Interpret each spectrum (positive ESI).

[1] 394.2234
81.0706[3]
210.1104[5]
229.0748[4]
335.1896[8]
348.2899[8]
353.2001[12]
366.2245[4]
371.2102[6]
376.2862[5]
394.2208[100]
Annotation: By mass alone: 81.0706 C6H9+. No confident formula. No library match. Observed at 457 s.

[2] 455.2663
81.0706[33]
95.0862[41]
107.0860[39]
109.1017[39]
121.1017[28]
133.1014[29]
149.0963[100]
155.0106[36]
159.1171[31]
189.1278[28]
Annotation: By mass alone: 159.1171 C12H15+, 133.1014 C10H13+, 121.1017 C9H13+, 109.1017 C8H13+, 107.0860 C8H11+, 95.0862 C7H11+, 81.0706 C6H9+. Candidate ion formulas, none certain: C25H35N4O4+ 0.19. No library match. Observed at 457 s.

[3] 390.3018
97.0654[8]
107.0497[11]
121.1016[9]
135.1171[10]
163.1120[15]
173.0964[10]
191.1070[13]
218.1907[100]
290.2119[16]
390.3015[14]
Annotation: Best ion formula, uncertain: C24H40NO3+. Observed at 473 s.
Assigned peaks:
m/z 97.0654 C6H9O+
m/z 107.0497 C7H7O+
m/z 121.1016 C9H13+
m/z 135.1171 C10H15+
m/z 163.1120 C11H15O+
m/z 173.0964 C12H13O+
m/z 191.1070 C12H15O2+ (C12H25NO lost)
m/z 218.1907 C15H24N+ (C9H16O3 lost)
m/z 290.2119 C18H28NO2+ (C6H12O lost)
m/z 390.3015 C24H40NO3+ precursor

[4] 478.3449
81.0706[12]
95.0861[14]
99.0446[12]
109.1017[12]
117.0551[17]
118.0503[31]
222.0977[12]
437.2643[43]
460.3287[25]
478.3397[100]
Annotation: By mass alone: 118.0503 C4H8NO3+, 117.0551 C5H9O3+, 109.1017 C8H13+, 99.0446 C5H7O2+, 95.0861 C7H11+, 81.0706 C6H9+. No confident formula. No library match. Observed at 478 s.

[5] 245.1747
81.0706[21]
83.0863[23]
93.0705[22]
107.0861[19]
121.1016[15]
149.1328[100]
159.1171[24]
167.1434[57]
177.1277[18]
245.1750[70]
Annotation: By mass alone: 83.0863 C6H11+, 81.0706 C6H9+. No confident formula. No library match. Observed at 487 s.

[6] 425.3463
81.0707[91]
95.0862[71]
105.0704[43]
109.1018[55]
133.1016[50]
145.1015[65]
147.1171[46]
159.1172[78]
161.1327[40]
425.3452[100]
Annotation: By mass alone: 161.1327 C12H17+, 159.1172 C12H15+, 147.1171 C11H15+, 145.1015 C11H13+, 133.1016 C10H13+, 109.1018 C8H13+, 105.0704 C8H9+, 95.0862 C7H11+, 81.0707 C6H9+. No confident formula. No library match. Observed at 488 s.

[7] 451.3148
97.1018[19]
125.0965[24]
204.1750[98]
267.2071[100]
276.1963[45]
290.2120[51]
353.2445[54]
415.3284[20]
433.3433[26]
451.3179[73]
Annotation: Likely formula C25H42N2O5 ([M+H]+, ion C25H43N2O5+). Observed at 495 s.
Assigned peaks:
m/z 97.1018 C7H13+
m/z 125.0965 C8H13O+
m/z 204.1750 C14H22N+
m/z 267.2071 C15H27N2O2+ (C10H16O3 lost)
m/z 276.1963 C17H26NO2+ (C8H17NO3 lost)
m/z 290.2120 C18H28NO2+ (C7H15NO3 lost)
m/z 353.2445 C19H33N2O4+ (C6H10O lost)
m/z 451.3179 C25H43N2O5+ precursor

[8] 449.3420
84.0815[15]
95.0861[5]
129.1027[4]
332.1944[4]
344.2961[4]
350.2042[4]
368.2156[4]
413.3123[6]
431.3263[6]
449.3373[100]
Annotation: By mass alone: 129.1027 C6H13N2O+, 95.0861 C7H11+, 84.0815 C5H10N+. Often a marker: 84.0815 (lysine or pipecolate immonium); isomers are possible. No confident formula. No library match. Observed at 497 s.

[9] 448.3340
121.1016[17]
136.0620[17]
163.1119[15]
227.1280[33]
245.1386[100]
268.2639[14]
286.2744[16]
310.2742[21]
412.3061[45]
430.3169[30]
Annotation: By mass alone: 121.1016 C9H13+. No confident formula. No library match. Observed at 500 s.

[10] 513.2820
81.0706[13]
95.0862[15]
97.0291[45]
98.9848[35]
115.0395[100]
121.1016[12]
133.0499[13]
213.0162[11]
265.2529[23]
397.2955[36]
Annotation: By mass alone: 121.1016 C9H13+, 115.0395 C5H7O3+, 97.0291 C5H5O2+, 95.0862 C7H11+, 81.0706 C6H9+. Candidate ion formulas, none certain: C28H42NaO7+ 0.19. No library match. Observed at 530 s.

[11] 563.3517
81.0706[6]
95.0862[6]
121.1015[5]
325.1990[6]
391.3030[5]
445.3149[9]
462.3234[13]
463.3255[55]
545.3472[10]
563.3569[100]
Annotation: By mass alone: 121.1015 C9H13+, 95.0862 C7H11+, 81.0706 C6H9+. Candidate ion formulas, none certain: C31H51N2O5S+ 0.23. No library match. Observed at 531 s.

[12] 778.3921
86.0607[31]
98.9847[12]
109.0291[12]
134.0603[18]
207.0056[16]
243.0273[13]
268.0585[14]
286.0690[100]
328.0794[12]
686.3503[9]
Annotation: By mass alone: 109.0291 C6H5O2+, 86.0607 C4H8NO+. No confident formula. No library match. Observed at 537 s.

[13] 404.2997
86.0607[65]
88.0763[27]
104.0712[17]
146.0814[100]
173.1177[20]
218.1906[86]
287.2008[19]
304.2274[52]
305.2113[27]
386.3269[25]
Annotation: By mass alone: 146.0814 C6H12NO3+, 104.0712 C4H10NO2+, 88.0763 C4H10NO+, 86.0607 C4H8NO+. Candidate ion formulas, none certain: C21H42NO6+ 0.37. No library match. Observed at 538 s.

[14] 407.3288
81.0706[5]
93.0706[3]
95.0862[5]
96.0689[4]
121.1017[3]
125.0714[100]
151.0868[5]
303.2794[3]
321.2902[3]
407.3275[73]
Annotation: By mass alone: 125.0714 C6H9N2O+. Candidate ion formulas, none certain: C24H43N2O3+ 0.22. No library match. Observed at 546 s.

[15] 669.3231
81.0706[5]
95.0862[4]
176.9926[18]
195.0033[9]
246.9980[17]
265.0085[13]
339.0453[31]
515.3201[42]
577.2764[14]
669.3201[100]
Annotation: By mass alone: 95.0862 C7H11+, 81.0706 C6H9+. No confident formula. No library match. Observed at 552 s.

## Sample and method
Species: Mus musculus
Acquired on: Q Exactive
Preparation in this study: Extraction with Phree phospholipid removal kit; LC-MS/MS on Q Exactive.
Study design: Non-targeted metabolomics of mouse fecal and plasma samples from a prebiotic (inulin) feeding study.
Material: feces
Extract: Phree phospholipid removal kit
Treatment: inulin prebiotic
Title: Plasma and Fecal Samples
